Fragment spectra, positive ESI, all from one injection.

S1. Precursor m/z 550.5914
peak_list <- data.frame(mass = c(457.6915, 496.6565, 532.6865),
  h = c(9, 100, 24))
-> Best ion formula, uncertain: C37H76NO+. This scan alone may not settle the call. RT 4085 s.

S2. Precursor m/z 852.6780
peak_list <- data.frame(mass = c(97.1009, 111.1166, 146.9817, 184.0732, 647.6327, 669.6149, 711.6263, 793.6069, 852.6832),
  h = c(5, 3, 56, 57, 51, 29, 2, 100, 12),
  annotation = c("C7H13+", NA, "C2H5NaO4P+", NA, NA, NA, NA, "C45H87NaO7P+ (loss of C3H9N)", "C48H96NNaO7P+ precursor"))
-> Likely formula C48H96NO7P ([M+Na]+, ion C48H96NNaO7P+). Likely class: Glycerophospholipids. RT 4102 s.

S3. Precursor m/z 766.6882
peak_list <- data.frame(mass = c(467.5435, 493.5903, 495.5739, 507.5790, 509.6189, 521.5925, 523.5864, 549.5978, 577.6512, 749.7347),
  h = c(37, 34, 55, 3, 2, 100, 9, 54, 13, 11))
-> The ion is C47H92NO6+. This scan alone may not settle the call. RT 4114 s.

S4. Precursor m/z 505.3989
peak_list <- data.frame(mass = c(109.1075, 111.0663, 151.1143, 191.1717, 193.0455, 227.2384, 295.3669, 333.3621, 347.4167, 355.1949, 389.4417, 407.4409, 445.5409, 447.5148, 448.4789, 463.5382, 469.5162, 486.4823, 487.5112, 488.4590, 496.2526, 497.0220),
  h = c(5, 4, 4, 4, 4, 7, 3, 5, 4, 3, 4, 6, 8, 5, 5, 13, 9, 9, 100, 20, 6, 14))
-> Best ion formula, uncertain: C30H53N2O4+. This scan alone may not settle the call. Some main peaks are unassigned, so the spectrum may be mixed. RT 4107 s.

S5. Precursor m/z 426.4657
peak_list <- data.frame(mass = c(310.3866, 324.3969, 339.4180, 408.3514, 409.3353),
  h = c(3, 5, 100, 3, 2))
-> The ion is C28H60NO+. This scan alone may not settle the call. Some main peaks are unassigned, so the spectrum may be mixed. RT 4096 s.

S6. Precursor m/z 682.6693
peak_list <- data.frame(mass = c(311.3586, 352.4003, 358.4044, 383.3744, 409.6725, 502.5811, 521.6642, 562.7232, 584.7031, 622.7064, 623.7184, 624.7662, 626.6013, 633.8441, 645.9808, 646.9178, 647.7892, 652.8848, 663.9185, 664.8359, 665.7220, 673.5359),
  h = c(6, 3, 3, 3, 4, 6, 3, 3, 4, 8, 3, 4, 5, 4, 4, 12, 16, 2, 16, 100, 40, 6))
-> Best ion formula, uncertain: C43H88NO4+. RT 4092 s.

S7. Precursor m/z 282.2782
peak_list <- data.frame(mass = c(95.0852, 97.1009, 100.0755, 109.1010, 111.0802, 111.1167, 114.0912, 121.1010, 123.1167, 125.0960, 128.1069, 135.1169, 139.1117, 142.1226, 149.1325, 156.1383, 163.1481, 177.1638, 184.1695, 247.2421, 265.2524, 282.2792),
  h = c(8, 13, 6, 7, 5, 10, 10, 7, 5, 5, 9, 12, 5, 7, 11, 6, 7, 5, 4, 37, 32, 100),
  annotation = c("C7H11+", "C7H13+", "C5H10NO+", "C8H13+", "C7H11O+", "C8H15+", "C6H12NO+", "C9H13+", "C9H15+", "C8H13O+", "C7H14NO+", "C10H15+", "C9H15O+", "C8H16NO+", "C11H17+", "C9H18NO+", NA, NA, "C11H22NO+ (loss of C7H14)", "C18H31+ (loss of H2O + NH3)", "C18H33O+ (loss of NH3)", "C18H36NO+ precursor"))
-> Tentatively the lipid FA 18:1 amide (C18H35NO, [M+H]+). RT 4096 s.

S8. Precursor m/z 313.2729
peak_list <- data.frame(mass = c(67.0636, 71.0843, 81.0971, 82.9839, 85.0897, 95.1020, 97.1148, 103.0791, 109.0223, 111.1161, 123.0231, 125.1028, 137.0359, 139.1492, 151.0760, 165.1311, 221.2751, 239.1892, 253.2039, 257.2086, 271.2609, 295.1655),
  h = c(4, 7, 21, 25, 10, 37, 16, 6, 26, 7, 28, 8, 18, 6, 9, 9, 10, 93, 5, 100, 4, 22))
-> Best ion formula, uncertain: C19H37O3+. Some main peaks are unassigned, so the spectrum may be mixed. RT 4087 s.

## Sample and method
Sample origin: Homo sapiens
Instrument: LTQ Orbitrap Velos
Sample: method: lipidomics, positive mode; treatment: mock infection; material: Calu-3 2B4 cells; time: 24 hours
Dataset: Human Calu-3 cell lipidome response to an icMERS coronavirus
